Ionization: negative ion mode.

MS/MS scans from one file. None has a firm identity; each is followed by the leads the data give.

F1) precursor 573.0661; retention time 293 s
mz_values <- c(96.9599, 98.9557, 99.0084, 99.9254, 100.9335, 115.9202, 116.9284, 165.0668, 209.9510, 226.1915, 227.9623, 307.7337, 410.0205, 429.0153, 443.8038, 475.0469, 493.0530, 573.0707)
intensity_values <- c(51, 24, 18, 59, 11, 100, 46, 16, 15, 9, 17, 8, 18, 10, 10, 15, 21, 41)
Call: Reads as inorganic or metal-containing ion. Estimated probability 0.65.

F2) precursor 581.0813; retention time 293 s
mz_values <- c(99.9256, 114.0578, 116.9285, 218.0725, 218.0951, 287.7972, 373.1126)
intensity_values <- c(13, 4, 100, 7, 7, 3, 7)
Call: Reads as inorganic or metal-containing ion. Estimated probability 0.65.

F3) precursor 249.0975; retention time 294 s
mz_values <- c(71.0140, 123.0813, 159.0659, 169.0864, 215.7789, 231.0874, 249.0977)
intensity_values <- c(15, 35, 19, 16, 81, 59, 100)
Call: Composition C10H17O7-; not identified further. Estimated probability 0.91.
Chance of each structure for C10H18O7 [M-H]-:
- 7,8,9,10-tetrahydroxy-6-oxodecanoic acid, O=C(O)CCCCC(=O)C(O)C(O)C(O)CO (6%)
- CC(CC(=O)O)CC1(O)OCC(O)C(O)C1O (5%)
- O=C(O)CCCC1OC(CO)C(O)C(O)C1O (in silico) (5%)
- none of these (84%)
Peaks:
- 249.0977: C10H17O7- precursor
- 231.0874: C10H15O6-
- 169.0864: C9H13O3-
- 159.0659: C7H11O4-
- 123.0813: C8H11O-
- 71.0140: C3H3O2-

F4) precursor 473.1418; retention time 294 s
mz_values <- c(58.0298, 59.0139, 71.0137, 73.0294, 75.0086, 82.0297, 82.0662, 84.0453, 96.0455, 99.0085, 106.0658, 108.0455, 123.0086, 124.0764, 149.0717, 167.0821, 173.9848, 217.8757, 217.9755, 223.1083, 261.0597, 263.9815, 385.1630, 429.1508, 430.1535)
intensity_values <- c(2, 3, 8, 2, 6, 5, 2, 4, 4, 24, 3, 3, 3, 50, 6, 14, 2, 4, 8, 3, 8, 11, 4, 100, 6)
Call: Fragments with one fitting formula: 167.0821 C8H11N2O2-, 124.0764 C7H10NO-, 99.0085 C4H3O3-, 75.0086 C2H3O3-, 71.0137 C3H3O2-. Candidate ion formulas, none certain: C20H21N6O8- (83% of fragment height). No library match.

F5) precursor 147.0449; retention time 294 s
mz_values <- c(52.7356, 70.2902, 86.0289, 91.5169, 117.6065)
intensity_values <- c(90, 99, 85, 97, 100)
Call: Tentative composition C9H7O2-. May be an in-source fragment. Some main peaks are unassigned, so the spectrum may be mixed.

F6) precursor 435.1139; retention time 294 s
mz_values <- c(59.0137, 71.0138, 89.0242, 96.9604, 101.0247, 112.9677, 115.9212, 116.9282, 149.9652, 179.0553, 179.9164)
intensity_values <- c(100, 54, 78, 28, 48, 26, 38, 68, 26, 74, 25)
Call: Tentative composition C17H23O13-. Estimated probability 0.74.
Chance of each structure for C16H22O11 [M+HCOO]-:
- Theveside, O=C(O)C1=COC(OC2OC(CO)C(O)C(O)C2O)C2C(CO)=CCC12O (13%)
- none of these (87%)
Peaks:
- 179.0553: C6H11O6-
- 101.0247: C4H5O3-
- 89.0242: C3H5O3-
- 71.0138: C3H3O2-
- 59.0137: C2H3O2-

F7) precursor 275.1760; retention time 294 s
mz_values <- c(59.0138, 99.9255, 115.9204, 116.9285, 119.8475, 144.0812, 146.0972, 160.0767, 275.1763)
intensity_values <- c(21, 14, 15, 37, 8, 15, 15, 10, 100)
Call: Fragments with one fitting formula: 146.0972 C10H12N-, 144.0812 C10H10N-, 59.0138 C2H3O2-. Formula: undetermined. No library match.

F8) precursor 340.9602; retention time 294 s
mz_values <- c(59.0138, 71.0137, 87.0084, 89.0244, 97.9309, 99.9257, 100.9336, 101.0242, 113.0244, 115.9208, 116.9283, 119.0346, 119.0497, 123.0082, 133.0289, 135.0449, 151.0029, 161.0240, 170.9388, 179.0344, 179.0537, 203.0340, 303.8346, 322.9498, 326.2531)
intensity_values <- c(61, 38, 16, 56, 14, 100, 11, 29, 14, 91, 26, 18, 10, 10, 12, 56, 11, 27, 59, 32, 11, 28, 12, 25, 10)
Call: Precursor loses H2O to 322.9498. Fragments with one fitting formula: 119.0497 C8H7O-, 119.0346 C4H7O4-, 113.0244 C5H5O3-, 101.0242 C4H5O3-, 89.0244 C3H5O3-, 87.0084 C3H3O3-, 71.0137 C3H3O2-, 59.0138 C2H3O2-. Formula: undetermined. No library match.
